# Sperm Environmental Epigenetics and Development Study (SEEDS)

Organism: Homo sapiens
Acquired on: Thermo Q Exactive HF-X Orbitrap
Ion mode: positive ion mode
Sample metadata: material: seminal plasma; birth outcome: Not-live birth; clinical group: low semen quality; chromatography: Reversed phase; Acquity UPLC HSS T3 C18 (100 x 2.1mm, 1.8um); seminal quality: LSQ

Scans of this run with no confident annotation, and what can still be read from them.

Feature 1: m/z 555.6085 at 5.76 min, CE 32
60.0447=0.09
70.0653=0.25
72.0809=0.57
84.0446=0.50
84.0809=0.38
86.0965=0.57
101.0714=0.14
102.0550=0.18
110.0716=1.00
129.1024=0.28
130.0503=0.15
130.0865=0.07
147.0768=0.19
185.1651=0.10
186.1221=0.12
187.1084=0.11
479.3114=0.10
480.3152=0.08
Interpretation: Low-mass fragments fit 147.0768 C5H11N2O3+, 130.0865 C6H12NO2+, 130.0503 C5H8NO3+, 129.1024 C6H13N2O+, 110.0716 C5H8N3+, 102.0550 C4H8NO2+, 101.0714 C4H9N2O+, 86.0965 C5H12N+, 84.0809 C5H10N+, 84.0446 C4H6NO+, 72.0809 C4H10N+, 70.0653 C4H8N+, 60.0447 C2H6NO+. The spectrum may be mixed.

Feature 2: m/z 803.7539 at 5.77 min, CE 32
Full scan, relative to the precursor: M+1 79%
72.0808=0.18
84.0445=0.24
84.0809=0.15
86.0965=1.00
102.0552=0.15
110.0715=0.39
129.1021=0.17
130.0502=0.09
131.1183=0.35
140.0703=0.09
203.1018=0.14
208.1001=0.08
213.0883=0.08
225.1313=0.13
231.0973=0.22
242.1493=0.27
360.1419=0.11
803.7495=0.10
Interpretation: Low-mass fragments fit 131.1183 C6H15N2O+, 130.0502 C5H8NO3+, 129.1021 C6H13N2O+, 110.0715 C5H8N3+, 102.0552 C4H8NO2+, 86.0965 C5H12N+, 84.0809 C5H10N+, 84.0445 C4H6NO+, 72.0808 C4H10N+.

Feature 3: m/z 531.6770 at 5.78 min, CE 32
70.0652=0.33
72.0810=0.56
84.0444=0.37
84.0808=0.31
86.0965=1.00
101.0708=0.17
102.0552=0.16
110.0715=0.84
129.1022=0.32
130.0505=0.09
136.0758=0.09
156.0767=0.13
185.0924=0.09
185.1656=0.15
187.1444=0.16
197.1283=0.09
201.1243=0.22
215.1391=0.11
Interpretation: Low-mass fragments fit 156.0767 C6H10N3O2+, 136.0758 C8H10NO+, 130.0505 C5H8NO3+, 129.1022 C6H13N2O+, 110.0715 C5H8N3+, 102.0552 C4H8NO2+, 101.0708 C4H9N2O+, 86.0965 C5H12N+, 84.0808 C5H10N+, 84.0444 C4H6NO+, 72.0810 C4H10N+, 70.0652 C4H8N+. The spectrum may be mixed.

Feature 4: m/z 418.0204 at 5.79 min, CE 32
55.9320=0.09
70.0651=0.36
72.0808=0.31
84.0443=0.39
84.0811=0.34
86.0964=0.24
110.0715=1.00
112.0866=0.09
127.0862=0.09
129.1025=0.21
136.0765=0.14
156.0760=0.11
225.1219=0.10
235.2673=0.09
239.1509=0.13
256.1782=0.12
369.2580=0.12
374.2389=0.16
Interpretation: Low-mass fragments fit 129.1025 C6H13N2O+, 112.0866 C5H10N3+, 110.0715 C5H8N3+, 86.0964 C5H12N+, 84.0811 C5H10N+, 84.0443 C4H6NO+, 72.0808 C4H10N+, 70.0651 C4H8N+. The spectrum may be mixed.

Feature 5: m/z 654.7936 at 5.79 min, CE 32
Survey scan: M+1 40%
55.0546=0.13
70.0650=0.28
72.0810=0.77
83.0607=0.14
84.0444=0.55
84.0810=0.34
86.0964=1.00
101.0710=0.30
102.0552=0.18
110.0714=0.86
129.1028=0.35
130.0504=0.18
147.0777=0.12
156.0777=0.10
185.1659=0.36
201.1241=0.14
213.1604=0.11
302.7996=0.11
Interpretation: Low-mass fragments fit 130.0504 C5H8NO3+, 129.1028 C6H13N2O+, 110.0714 C5H8N3+, 102.0552 C4H8NO2+, 101.0710 C4H9N2O+, 86.0964 C5H12N+, 84.0810 C5H10N+, 84.0444 C4H6NO+, 83.0607 C4H7N2+, 72.0810 C4H10N+, 70.0650 C4H8N+, 55.0546 C4H7+.

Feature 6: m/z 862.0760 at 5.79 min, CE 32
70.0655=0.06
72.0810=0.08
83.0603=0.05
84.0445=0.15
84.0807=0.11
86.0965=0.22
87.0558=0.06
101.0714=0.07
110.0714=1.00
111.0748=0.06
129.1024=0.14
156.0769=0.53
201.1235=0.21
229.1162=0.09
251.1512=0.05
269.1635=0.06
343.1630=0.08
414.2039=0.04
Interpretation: Low-mass fragments fit 156.0769 C6H10N3O2+, 129.1024 C6H13N2O+, 110.0714 C5H8N3+, 101.0714 C4H9N2O+, 87.0558 C3H7N2O+, 86.0965 C5H12N+, 84.0807 C5H10N+, 84.0445 C4H6NO+, 72.0810 C4H10N+, 70.0655 C4H8N+. The spectrum may be mixed.

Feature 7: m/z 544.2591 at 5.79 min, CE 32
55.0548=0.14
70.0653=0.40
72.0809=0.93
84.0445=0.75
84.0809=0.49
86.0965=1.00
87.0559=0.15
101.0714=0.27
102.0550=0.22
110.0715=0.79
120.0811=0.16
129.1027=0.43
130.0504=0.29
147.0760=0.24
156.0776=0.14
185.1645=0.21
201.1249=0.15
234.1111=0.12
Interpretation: Low-mass fragments fit 147.0760 C5H11N2O3+, 130.0504 C5H8NO3+, 129.1027 C6H13N2O+, 120.0811 C8H10N+, 110.0715 C5H8N3+, 102.0550 C4H8NO2+, 101.0714 C4H9N2O+, 87.0559 C3H7N2O+, 86.0965 C5H12N+, 84.0809 C5H10N+, 84.0445 C4H6NO+, 72.0809 C4H10N+, 70.0653 C4H8N+, 55.0548 C4H7+. The spectrum may be mixed.

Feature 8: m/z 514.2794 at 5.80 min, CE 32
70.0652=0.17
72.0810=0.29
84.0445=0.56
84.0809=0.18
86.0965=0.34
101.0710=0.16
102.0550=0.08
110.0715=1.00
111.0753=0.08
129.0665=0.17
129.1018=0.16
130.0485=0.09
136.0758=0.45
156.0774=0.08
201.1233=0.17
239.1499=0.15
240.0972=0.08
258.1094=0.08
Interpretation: Low-mass fragments fit 136.0758 C8H10NO+, 129.0665 C5H9N2O2+, 110.0715 C5H8N3+, 102.0550 C4H8NO2+, 101.0710 C4H9N2O+, 86.0965 C5H12N+, 84.0809 C5H10N+, 84.0445 C4H6NO+, 72.0810 C4H10N+, 70.0652 C4H8N+. Candidate ion formulas, none certain: C23H41N5O6P+ 0.22. The spectrum may be mixed.

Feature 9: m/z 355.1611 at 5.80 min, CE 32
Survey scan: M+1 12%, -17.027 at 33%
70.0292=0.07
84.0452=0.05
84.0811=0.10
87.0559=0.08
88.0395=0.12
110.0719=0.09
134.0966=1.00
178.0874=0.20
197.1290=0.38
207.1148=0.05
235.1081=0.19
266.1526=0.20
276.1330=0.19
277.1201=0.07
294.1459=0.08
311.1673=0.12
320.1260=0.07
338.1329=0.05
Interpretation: Candidate ion formulas, none certain: C15H23N4O6+ 0.54. If right, neutral C15H22N4O6, [M+H]+. If C15H23N4O6+: peaks explained: 294.1459 C14H20N3O4+, 235.1081 C12H15N2O3+, 197.1290 C10H17N2O2+, 178.0874 C10H12NO2+, 134.0966 C9H12N+, 110.0719 C5H8N3+, 88.0395 C3H6NO2+, 87.0559 C3H7N2O+, 84.0811 C5H10N+, 84.0452 C4H6NO+, 70.0292 C3H4NO+.

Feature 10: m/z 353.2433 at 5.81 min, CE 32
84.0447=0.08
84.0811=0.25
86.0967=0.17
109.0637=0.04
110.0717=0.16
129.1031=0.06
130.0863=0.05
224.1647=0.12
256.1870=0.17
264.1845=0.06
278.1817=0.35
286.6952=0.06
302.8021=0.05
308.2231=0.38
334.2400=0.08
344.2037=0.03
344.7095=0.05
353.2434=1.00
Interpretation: Neutral losses: CH3NO to 308.2231. Low-mass fragments fit 130.0863 C6H12NO2+, 110.0717 C5H8N3+, 86.0967 C5H12N+, 84.0811 C5H10N+, 84.0447 C4H6NO+. The spectrum may be mixed.

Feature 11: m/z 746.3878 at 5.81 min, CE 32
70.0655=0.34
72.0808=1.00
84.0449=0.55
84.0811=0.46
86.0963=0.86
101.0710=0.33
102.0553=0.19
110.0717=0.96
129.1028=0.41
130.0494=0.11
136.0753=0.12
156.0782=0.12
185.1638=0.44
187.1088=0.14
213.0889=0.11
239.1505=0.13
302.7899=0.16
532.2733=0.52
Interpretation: Low-mass fragments fit 130.0494 C5H8NO3+, 129.1028 C6H13N2O+, 110.0717 C5H8N3+, 102.0553 C4H8NO2+, 101.0710 C4H9N2O+, 86.0963 C5H12N+, 84.0811 C5H10N+, 84.0449 C4H6NO+, 72.0808 C4H10N+, 70.0655 C4H8N+. The spectrum may be mixed.

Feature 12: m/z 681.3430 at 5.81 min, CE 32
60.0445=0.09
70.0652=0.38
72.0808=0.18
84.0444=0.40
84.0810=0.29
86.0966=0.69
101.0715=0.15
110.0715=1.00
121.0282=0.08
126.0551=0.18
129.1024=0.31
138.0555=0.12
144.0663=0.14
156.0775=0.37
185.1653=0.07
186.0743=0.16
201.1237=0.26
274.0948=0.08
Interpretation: Low-mass fragments fit 138.0555 C7H8NO2+, 129.1024 C6H13N2O+, 126.0551 C6H8NO2+, 110.0715 C5H8N3+, 101.0715 C4H9N2O+, 86.0966 C5H12N+, 84.0810 C5H10N+, 84.0444 C4H6NO+, 72.0808 C4H10N+, 70.0652 C4H8N+, 60.0445 C2H6NO+. The spectrum may be mixed.

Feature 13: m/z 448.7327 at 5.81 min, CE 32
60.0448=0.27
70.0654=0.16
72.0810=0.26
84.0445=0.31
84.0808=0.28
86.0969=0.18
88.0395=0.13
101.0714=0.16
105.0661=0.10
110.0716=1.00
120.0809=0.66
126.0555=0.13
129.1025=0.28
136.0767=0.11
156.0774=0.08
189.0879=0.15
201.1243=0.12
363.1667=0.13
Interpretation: Low-mass fragments fit 129.1025 C6H13N2O+, 126.0555 C6H8NO2+, 120.0809 C8H10N+, 110.0716 C5H8N3+, 105.0661 C3H9N2O2+, 101.0714 C4H9N2O+, 88.0395 C3H6NO2+, 86.0969 C5H12N+, 84.0808 C5H10N+, 84.0445 C4H6NO+, 72.0810 C4H10N+, 70.0654 C4H8N+, 60.0448 C2H6NO+. The spectrum may be mixed.

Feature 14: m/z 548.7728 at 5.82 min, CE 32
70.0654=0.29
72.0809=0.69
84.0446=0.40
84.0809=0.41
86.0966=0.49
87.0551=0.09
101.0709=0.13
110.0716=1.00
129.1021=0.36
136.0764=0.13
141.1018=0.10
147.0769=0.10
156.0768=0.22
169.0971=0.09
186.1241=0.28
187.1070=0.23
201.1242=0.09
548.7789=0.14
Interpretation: Low-mass fragments fit 169.0971 C8H13N2O2+, 156.0768 C6H10N3O2+, 147.0769 C5H11N2O3+, 136.0764 C8H10NO+, 129.1021 C6H13N2O+, 110.0716 C5H8N3+, 101.0709 C4H9N2O+, 87.0551 C3H7N2O+, 86.0966 C5H12N+, 84.0809 C5H10N+, 84.0446 C4H6NO+, 72.0809 C4H10N+, 70.0654 C4H8N+. The spectrum may be mixed.

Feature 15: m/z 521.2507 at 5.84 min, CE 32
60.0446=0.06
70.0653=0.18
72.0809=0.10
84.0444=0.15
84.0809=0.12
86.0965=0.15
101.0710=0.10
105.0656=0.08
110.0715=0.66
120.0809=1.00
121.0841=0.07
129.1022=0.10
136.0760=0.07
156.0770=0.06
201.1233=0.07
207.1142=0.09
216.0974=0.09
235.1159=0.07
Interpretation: Low-mass fragments fit 156.0770 C6H10N3O2+, 136.0760 C8H10NO+, 129.1022 C6H13N2O+, 120.0809 C8H10N+, 110.0715 C5H8N3+, 105.0656 C3H9N2O2+, 101.0710 C4H9N2O+, 86.0965 C5H12N+, 84.0809 C5H10N+, 84.0444 C4H6NO+, 72.0809 C4H10N+, 70.0653 C4H8N+, 60.0446 C2H6NO+. Candidate ion formulas, none certain: C27H33N6O5+ 0.21. The spectrum may be mixed.
